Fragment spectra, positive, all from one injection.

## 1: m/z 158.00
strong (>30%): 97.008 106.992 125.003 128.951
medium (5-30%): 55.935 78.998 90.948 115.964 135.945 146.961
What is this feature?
Likely inorganic or metal-containing ion. (p = 0.80). RT 159 s.

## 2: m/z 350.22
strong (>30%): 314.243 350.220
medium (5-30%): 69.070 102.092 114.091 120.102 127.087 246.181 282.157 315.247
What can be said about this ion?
Small ions: 127.087 C6H11N2O+, 120.102 C5H14NO2+, 114.091 C6H12NO+, 102.092 C5H12NO+, 69.070 C5H9+. RT 160 s.

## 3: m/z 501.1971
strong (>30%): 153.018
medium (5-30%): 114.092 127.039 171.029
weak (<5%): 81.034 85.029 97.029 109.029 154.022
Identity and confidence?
Small ions: 127.039 C6H7O3+, 114.092 C6H12NO+. RT 160 s.

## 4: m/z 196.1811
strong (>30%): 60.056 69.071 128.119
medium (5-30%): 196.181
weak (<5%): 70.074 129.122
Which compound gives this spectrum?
Small ions: 128.119 C6H14N3+, 69.071 C5H9+. RT 162 s.

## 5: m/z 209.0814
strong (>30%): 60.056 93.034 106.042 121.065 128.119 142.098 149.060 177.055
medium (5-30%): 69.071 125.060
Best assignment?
Small ions: 142.098 C6H12N3O+, 128.119 C6H14N3+, 125.060 C7H9O2+, 121.065 C8H9O+, 93.034 C6H5O+. RT 162 s.

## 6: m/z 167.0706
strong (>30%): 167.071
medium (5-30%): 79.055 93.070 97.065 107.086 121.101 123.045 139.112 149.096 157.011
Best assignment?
Small ions: 123.045 C7H7O2+, 107.086 C8H11+, 97.065 C6H9O+, 93.070 C7H9+, 79.055 C6H7+. RT 163 s.

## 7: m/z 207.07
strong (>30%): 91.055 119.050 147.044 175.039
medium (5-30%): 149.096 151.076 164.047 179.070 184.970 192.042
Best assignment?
Small ions: 91.055 C7H7+. RT 163 s.

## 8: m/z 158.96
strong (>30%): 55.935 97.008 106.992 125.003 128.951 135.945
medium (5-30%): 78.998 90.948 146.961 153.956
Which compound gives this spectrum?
Likely inorganic or metal-containing ion. (p = 0.80). RT 163 s.

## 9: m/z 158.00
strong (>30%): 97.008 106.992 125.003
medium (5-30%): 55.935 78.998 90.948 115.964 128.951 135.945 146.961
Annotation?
Likely inorganic or metal-containing ion. (p = 0.80). RT 163 s.

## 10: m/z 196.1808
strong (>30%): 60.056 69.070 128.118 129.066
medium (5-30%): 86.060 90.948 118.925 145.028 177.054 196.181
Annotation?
Small ions: 128.118 C6H14N3+, 69.070 C5H9+. RT 165 s.

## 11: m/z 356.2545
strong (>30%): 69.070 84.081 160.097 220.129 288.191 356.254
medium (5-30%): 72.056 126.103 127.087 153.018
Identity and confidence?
Small ions: 160.097 C7H14NO3+, 127.087 C6H11N2O+, 126.103 C6H12N3+, 84.081 C5H10N+, 72.056 C2H6N3+, 69.070 C5H9+. RT 165 s.

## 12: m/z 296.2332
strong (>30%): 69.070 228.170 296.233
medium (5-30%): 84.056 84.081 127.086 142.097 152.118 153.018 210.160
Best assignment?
Small ions: 152.118 C8H14N3+, 142.097 C6H12N3O+, 127.086 C6H11N2O+, 84.081 C5H10N+, 84.056 C3H6N3+, 69.070 C5H9+. RT 166 s.

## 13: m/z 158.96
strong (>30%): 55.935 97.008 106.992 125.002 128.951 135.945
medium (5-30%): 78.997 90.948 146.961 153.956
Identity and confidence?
Likely inorganic or metal-containing ion. (p = 0.80). RT 166 s.

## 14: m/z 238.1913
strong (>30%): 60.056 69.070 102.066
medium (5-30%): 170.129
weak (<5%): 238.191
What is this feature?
Small ions: 170.129 C8H16N3O+, 102.066 C3H8N3O+, 69.070 C5H9+. RT 167 s.

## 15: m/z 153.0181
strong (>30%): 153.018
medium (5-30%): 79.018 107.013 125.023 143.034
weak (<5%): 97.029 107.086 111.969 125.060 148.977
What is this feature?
Small ions: 125.023 C6H5O3+, 97.029 C5H5O2+, 79.018 C5H3O+. RT 168 s.

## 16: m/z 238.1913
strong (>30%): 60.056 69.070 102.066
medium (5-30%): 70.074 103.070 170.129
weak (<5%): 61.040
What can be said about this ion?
Small ions: 170.129 C8H16N3O+, 102.066 C3H8N3O+, 69.070 C5H9+. RT 168 s.

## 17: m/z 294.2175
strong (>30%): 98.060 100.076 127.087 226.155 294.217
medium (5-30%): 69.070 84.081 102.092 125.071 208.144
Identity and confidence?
Small ions: 127.087 C6H11N2O+, 125.071 C6H9N2O+, 102.092 C5H12NO+, 100.076 C5H10NO+, 98.060 C5H8NO+, 84.081 C5H10N+, 69.070 C5H9+. RT 168 s.

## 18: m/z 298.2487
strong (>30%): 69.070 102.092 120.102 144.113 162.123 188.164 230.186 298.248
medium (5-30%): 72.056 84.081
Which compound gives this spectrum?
Small ions: 162.123 C6H16N3O2+, 144.113 C6H14N3O+, 120.102 C5H14NO2+, 102.092 C5H12NO+, 84.081 C5H10N+, 72.056 C2H6N3+, 69.070 C5H9+. RT 169 s.

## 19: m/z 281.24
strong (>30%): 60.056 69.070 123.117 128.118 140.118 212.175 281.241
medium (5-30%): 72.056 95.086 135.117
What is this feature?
Small ions: 72.056 C2H6N3+, 69.070 C5H9+. RT 169 s.

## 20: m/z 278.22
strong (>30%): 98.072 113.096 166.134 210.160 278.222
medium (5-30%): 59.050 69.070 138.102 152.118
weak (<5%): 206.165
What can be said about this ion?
Small ions: 113.096 C7H13O+, 98.072 C4H8N3+, 69.070 C5H9+, 59.050 C3H7O+. RT 170 s.

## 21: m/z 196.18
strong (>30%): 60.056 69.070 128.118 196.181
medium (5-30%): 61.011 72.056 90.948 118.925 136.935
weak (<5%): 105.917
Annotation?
Small ions: 128.118 C6H14N3+, 72.056 C2H6N3+, 69.070 C5H9+. RT 171 s.

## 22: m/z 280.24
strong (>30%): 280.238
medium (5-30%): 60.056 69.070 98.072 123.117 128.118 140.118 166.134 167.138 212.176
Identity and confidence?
Small ions: 166.134 C9H16N3+, 140.118 C7H14N3+, 128.118 C6H14N3+, 123.117 C9H15+, 98.072 C4H8N3+, 69.070 C5H9+. RT 171 s.

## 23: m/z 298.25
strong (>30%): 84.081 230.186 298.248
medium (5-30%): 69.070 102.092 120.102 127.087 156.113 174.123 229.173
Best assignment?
Small ions: 156.113 C7H14N3O+, 127.087 C6H11N2O+, 120.102 C5H14NO2+, 102.092 C5H12NO+, 84.081 C5H10N+, 69.070 C5H9+. RT 173 s.

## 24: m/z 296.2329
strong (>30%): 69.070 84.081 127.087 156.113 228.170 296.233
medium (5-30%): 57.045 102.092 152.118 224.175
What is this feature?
Small ions: 156.113 C7H14N3O+, 152.118 C8H14N3+, 127.087 C6H11N2O+, 102.092 C5H12NO+, 84.081 C5H10N+, 69.070 C5H9+, 57.045 C2H5N2+. RT 173 s.

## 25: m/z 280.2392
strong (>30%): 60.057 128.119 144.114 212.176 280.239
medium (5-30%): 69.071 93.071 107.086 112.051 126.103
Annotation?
Small ions: 144.114 C6H14N3O+, 128.119 C6H14N3+, 126.103 C6H12N3+, 107.086 C8H11+, 93.071 C7H9+. RT 175 s.

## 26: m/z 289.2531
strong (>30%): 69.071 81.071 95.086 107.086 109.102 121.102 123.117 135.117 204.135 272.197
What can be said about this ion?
Small ions: 135.117 C10H15+, 123.117 C9H15+, 121.102 C9H13+, 109.102 C8H13+, 107.086 C8H11+, 95.086 C7H11+. RT 176 s.

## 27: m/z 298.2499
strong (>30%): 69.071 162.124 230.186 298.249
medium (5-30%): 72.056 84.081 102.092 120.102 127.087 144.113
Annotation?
Small ions: 162.124 C6H16N3O2+, 144.113 C6H14N3O+, 127.087 C6H11N2O+, 120.102 C5H14NO2+, 102.092 C5H12NO+, 84.081 C5H10N+, 69.071 C5H9+. RT 177 s.

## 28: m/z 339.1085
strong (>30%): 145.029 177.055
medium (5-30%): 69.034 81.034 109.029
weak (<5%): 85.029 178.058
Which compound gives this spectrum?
Small ions: 109.029 C6H5O2+, 81.034 C5H5O+, 69.034 C4H5O+. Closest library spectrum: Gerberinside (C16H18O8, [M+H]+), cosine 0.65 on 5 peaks; too weak to name it. RT 177 s.

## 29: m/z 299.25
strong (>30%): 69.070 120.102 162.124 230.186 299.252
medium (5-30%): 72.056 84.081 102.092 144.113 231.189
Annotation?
Small ions: 84.081 C5H10N+, 69.070 C5H9+. RT 178 s.

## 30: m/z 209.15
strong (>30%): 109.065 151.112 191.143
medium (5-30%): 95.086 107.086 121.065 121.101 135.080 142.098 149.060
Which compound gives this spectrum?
Not annotated. RT 178 s.

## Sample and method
Organism: Euphorbiaceae
MS platform: Q-Exactive Plus
Preparation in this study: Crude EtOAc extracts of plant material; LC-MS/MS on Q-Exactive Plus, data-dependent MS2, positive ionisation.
Material: plant crude extract
Method: Q-Exactive Plus, ddMS2, positive mode
Setting: New Caledonia
Extract: ethyl acetate
Data set: New Caledonian Euphorbiaceae part2
Accession: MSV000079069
